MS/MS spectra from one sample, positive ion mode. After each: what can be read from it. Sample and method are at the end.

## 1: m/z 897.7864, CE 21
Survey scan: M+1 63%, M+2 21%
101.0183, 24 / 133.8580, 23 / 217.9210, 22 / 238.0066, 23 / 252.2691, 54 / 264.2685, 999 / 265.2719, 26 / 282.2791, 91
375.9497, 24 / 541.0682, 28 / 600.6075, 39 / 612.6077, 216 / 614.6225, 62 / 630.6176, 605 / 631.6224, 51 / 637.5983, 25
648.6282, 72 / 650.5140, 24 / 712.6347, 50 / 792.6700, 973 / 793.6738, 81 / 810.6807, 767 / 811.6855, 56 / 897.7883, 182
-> A weak lead: HexCer 47:2;O2, C53H101NO8, [M+NH4]+. It comes off at 496 s.
Fragment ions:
- 252.2691 C17H34N+
- 264.2685 C18H34N+
- 282.2791 C18H36NO+
- 614.6225 C42H80NO+
- 630.6176 C42H80NO2+
- 648.6282 C42H82NO3+
- 810.6807 C48H92NO8+ loss of C5H13N
- 897.7883 C53H105N2O8+ (precursor)

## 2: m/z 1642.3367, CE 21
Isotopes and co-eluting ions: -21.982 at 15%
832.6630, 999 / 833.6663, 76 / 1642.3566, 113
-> Ion formula C96H182N2NaO16+; adduct and structure open. This ion alone may not settle the call. Much of the strong signal is not assigned to this ion. It comes off at 497 s.

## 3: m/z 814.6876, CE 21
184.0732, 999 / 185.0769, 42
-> Likely the lipid SM 42:2;O2 (C47H93N2O6P, [M+H]+). The selected precursor is its M+1 isotope peak. The spectrum may be mixed. It comes off at 497 s.

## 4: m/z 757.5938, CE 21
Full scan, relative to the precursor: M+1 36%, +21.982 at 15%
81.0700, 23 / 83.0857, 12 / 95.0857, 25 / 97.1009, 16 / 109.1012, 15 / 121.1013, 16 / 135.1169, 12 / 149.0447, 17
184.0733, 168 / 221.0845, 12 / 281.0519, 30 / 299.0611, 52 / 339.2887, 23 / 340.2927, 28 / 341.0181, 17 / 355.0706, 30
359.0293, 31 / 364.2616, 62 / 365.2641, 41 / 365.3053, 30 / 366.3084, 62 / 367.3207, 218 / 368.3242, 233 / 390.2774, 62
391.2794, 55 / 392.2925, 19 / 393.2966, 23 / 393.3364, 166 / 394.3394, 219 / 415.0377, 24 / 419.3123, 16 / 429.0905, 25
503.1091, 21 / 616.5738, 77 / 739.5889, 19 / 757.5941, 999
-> Losses from the precursor: C2H8NO4P to 616.5738. It comes off at 497 s.

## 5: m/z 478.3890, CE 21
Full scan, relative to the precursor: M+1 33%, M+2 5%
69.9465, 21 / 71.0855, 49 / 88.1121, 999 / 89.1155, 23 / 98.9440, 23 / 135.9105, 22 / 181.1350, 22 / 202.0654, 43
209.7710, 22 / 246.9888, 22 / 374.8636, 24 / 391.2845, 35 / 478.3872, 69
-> Tentative composition C29H52NO4+. It comes off at 498 s.
Fragment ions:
- 71.0855 C5H11+
- 88.1121 C5H14N+
- 478.3872 C29H52NO4+ (precursor)

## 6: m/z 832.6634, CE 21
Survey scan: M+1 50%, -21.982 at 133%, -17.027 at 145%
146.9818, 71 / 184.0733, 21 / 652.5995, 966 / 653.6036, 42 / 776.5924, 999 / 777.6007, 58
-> Ion formula C48H91NNaO8+; adduct and structure open. This ion alone may not settle the call. Much of the strong signal is not assigned to this ion. It comes off at 499 s.

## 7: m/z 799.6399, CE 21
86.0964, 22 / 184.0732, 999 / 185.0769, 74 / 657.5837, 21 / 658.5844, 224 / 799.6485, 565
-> [M+H]+ of PC O-38:3, C46H88NO7P. The selected precursor is its M+1 isotope peak. The spectrum may be mixed. It comes off at 499 s.

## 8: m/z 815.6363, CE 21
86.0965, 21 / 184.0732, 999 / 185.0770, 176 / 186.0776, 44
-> Likely the lipid PC 38:2 (C46H88NO8P, [M+H]+). The selected precursor is its M+1 isotope peak. The spectrum may be mixed. It comes off at 501 s.

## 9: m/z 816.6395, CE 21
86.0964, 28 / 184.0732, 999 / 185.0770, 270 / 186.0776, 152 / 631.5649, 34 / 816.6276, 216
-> Likely the lipid PC 38:2 (C46H88NO8P, [M+H]+). The selected precursor is its M+2 isotope peak. The spectrum may be mixed. It comes off at 501 s.

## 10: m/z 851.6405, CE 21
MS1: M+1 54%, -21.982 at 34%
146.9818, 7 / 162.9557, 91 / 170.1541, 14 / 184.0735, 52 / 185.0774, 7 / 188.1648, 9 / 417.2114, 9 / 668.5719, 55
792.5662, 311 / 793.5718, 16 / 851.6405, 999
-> Likely the lipid SM 42:2;O2 (C47H93N2O6P, [M+K]+). This ion alone may not settle the call. It comes off at 501 s.
Fragment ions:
- 162.9557 C2H5KO4P+
- 170.1541 C10H20NO+
- 792.5662 C44H84KNO6P+ loss of C3H9N
- 851.6405 C47H93KN2O6P+ (precursor)

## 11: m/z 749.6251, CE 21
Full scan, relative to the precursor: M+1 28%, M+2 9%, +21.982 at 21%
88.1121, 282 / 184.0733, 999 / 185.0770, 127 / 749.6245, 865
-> [M+H]+ of PC O-34:0, C42H86NO7P. The selected precursor is its M+1 isotope peak. It comes off at 502 s.

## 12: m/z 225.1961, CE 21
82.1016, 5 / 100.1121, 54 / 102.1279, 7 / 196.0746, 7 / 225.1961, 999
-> Likely formula C13H24N2O ([M+H]+, ion C13H25N2O+). It comes off at 502 s.
Possible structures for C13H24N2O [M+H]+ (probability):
- Dicyclohexylurea, O=C(NC1CCCCC1)NC1CCCCC1 0.36
- something else 0.64
Fragment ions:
- 100.1121 C6H14N+
- 102.1279 C6H16N+
- 225.1961 C13H25N2O+ (precursor)

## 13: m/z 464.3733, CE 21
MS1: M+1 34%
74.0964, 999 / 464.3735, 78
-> Tentative composition C28H50NO4+. It comes off at 504 s.
Fragment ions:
- 74.0964 C4H12N+
- 464.3735 C28H50NO4+ (precursor)

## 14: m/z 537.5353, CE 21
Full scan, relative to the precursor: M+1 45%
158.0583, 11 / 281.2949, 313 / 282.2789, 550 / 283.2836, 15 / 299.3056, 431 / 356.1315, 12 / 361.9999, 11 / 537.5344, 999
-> [M+H]+ of C34H68N2O2; probably N-[2-(hexadecanoylamino)ethyl]hexadecanamide, CCCCCCCCCCCCCCCC(=O)NCCNC(=O)CCCCCCCCCCCCCCC or a near isomer. Class: Fatty Acyls. It comes off at 505 s.
Possible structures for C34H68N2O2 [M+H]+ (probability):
- N-[2-(hexadecanoylamino)ethyl]hexadecanamide, CCCCCCCCCCCCCCCC(=O)NCCNC(=O)CCCCCCCCCCCCCCC 0.72
- 2-hexyl-N-[2-(2-hexyldecanoylamino)ethyl]decanamide, CCCCCCCCC(CCCCCC)C(=O)NCCNC(=O)C(CCCCCC)CCCCCCCC 0.04
- something else 0.24
Fragment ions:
- 281.2949 C18H37N2+
- 282.2789 C18H36NO+
- 299.3056 C18H39N2O+
- 537.5344 C34H69N2O2+ (precursor)

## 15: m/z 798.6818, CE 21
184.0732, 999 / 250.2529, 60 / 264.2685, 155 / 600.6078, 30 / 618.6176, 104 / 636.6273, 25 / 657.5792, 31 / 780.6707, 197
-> Not annotated. The spectrum may be mixed. It comes off at 506 s.

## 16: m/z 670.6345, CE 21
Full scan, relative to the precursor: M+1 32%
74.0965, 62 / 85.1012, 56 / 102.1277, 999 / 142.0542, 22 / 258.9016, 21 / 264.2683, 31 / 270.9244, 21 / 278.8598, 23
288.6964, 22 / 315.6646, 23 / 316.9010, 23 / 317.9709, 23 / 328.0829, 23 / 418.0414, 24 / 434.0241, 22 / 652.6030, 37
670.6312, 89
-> Formula candidates: C41H84NO5+ (score 0.70, explains 47%). It comes off at 507 s.

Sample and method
Species: Homo sapiens; human cytomegalovirus
Mass spectrometer: Thermo Orbitrap Exploris 240
Treatment: HCMV infection with vehicle (water)
Material: cultured primary fibroblast cells
Time: 72 hours post infection
Method: positive mode, reversed phase C18
Strain: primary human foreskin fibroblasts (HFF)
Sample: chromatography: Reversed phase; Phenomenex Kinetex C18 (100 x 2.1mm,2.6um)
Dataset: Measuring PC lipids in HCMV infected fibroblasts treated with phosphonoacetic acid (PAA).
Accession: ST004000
